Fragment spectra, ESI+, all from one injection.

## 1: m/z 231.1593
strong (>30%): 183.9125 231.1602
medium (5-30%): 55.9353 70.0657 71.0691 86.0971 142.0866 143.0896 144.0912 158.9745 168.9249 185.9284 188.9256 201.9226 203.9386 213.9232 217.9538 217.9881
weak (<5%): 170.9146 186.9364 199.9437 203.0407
Small ions: 86.0971 C5H12N+, 70.0657 C4H8N+. The spectrum may be mixed. Elutes at 208 s. CE 40.

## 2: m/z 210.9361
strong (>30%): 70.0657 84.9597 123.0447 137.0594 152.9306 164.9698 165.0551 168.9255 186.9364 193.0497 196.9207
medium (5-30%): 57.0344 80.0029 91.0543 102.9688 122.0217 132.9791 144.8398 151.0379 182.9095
Losses from the precursor: C2H2O to 168.9255. The spectrum may be mixed. Elutes at 214 s. CE 40.

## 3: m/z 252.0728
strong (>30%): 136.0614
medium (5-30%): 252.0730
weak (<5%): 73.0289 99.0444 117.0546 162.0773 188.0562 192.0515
C9H10N5O4+; most likely C9H9N5O4 as [M+H]+. No structure assigned. The spectrum may be mixed. Elutes at 222 s. CE 40.

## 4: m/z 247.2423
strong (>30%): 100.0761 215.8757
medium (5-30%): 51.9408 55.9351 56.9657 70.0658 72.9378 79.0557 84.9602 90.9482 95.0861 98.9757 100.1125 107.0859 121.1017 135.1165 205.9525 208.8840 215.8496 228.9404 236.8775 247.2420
Best ion formula, uncertain: C18H31+. May be an in-source fragment. The spectrum may be mixed. Elutes at 224 s. CE 40.

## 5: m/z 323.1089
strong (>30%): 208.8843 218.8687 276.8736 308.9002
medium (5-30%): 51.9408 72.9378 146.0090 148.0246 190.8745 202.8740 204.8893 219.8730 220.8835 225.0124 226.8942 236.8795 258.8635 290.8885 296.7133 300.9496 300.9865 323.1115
Best ion formula, uncertain: C10H16N6NaO5+. This ion alone may not settle the call. Much of the strong signal is not assigned to this ion. The spectrum may be mixed. Elutes at 230 s. CE 40.

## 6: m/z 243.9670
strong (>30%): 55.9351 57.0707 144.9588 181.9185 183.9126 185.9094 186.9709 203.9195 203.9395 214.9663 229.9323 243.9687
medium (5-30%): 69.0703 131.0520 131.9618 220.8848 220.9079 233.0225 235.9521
Reads as inorganic or metal-containing ion. The spectrum may be mixed. Elutes at 232 s. CE 40.

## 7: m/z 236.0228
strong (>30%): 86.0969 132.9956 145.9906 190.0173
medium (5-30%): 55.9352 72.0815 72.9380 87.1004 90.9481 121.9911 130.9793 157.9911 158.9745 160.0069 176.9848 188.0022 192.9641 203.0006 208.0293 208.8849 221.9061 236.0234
Losses from the precursor: CH2O2 to 190.0173. The spectrum may be mixed. Elutes at 237 s. CE 40.

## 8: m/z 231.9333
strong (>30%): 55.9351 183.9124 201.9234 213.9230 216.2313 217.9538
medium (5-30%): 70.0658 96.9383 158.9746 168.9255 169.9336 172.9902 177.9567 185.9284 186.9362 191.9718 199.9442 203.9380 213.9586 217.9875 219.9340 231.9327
Reads as inorganic or metal-containing ion. The spectrum may be mixed. Elutes at 246 s. CE 40.

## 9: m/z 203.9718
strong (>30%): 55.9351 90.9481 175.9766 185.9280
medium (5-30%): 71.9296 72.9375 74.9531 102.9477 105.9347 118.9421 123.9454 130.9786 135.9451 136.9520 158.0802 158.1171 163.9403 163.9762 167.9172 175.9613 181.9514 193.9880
Reads as inorganic or metal-containing ion. The spectrum may be mixed. Elutes at 253 s. CE 40.

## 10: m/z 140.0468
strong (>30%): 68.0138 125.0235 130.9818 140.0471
Best ion formula, uncertain: C3H11NO3P+. The spectrum may be mixed. Elutes at 259 s. CE 40.

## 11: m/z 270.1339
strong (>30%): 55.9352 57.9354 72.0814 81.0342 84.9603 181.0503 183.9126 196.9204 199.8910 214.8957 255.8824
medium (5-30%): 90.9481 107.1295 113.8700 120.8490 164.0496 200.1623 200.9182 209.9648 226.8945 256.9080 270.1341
Small ions: 81.0342 C5H5O+, 72.0814 C4H10N+. The spectrum may be mixed. Elutes at 265 s. CE 40.

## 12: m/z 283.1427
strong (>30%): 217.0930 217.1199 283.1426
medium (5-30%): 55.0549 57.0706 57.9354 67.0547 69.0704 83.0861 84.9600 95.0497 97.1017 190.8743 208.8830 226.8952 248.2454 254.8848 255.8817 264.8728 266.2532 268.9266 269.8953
Small ions: 97.1017 C7H13+, 95.0497 C6H7O+, 83.0861 C6H11+, 69.0704 C5H9+, 67.0547 C5H7+, 57.0706 C4H9+, 55.0549 C4H7+. The spectrum may be mixed. Elutes at 266 s. CE 40.

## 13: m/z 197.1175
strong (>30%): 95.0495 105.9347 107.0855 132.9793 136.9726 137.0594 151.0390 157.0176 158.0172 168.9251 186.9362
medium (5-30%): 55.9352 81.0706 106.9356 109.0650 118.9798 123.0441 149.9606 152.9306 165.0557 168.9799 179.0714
Small ions: 109.0650 C7H9O+, 107.0855 C8H11+, 95.0495 C6H7O+, 81.0706 C6H9+. The spectrum may be mixed. Elutes at 266 s. CE 40.

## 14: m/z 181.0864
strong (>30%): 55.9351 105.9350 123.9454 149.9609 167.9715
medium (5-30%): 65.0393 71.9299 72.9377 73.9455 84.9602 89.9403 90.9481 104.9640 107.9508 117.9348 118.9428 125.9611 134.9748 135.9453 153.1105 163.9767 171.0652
Small ions: 65.0393 C5H5+. The spectrum may be mixed. Elutes at 270 s. CE 40.

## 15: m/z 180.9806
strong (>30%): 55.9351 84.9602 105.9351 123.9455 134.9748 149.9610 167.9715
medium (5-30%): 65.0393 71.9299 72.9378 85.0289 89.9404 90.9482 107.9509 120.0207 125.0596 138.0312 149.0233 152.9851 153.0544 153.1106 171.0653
Reads as inorganic or metal-containing ion. The spectrum may be mixed. Elutes at 271 s. CE 40.

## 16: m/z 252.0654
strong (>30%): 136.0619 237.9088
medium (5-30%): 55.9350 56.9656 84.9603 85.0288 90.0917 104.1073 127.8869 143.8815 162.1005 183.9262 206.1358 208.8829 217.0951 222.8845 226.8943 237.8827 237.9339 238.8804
Small ions: 104.1073 C5H14NO+, 90.0917 C4H12NO+, 85.0288 C4H5O2+. The spectrum may be mixed. Elutes at 271 s. CE 40.

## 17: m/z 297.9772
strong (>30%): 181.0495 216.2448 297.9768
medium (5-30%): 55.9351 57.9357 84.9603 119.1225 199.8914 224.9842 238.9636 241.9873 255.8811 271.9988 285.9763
Reads as inorganic or metal-containing ion. The spectrum may be mixed. Elutes at 272 s. CE 40.

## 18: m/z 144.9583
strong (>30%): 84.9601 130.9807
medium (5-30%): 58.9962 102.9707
Reads as inorganic or metal-containing ion. The spectrum may be mixed. Elutes at 273 s. CE 40.

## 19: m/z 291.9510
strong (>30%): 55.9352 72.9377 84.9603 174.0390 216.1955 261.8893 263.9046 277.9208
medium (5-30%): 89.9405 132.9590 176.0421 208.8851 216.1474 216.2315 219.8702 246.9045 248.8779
Reads as inorganic or metal-containing ion. The spectrum may be mixed. Elutes at 275 s. CE 40.

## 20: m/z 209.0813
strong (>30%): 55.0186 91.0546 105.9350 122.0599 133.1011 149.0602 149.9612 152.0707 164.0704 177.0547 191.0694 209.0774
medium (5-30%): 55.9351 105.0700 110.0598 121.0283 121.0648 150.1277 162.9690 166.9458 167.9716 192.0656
Losses from the precursor: CH4O to 177.0547, C2H4O2 to 149.0602. Small ions: 133.1011 C10H13+, 105.0700 C8H9+, 91.0546 C7H7+, 55.0186 C3H3O+. The spectrum may be mixed. Elutes at 278 s. CE 40.

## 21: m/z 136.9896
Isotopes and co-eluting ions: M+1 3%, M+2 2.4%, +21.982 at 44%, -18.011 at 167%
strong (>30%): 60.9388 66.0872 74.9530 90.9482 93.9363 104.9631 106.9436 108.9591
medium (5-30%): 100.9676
Reads as inorganic or metal-containing ion. Elutes at 279 s. CE 40.

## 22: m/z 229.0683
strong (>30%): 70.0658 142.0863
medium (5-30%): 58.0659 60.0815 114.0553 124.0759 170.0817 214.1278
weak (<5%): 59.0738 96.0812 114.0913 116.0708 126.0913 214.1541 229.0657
Small ions: 124.0759 C7H10NO+, 70.0658 C4H8N+, 58.0659 C3H8N+. The spectrum may be mixed. Elutes at 284 s. CE 40.

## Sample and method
Source: Triticum aestivum
Mass spectrometer: Thermo Q Exactive HF-X Orbitrap
Sample: method: positive polarity, C18; material: grain; strain: Zhengmai 7698; extract: 80% methanol; cultivar: ZM7698; chromatography: Reversed phase; Thermo Hypersil GOLD C18 (100 x 2.1mm, 1.9um)
Study: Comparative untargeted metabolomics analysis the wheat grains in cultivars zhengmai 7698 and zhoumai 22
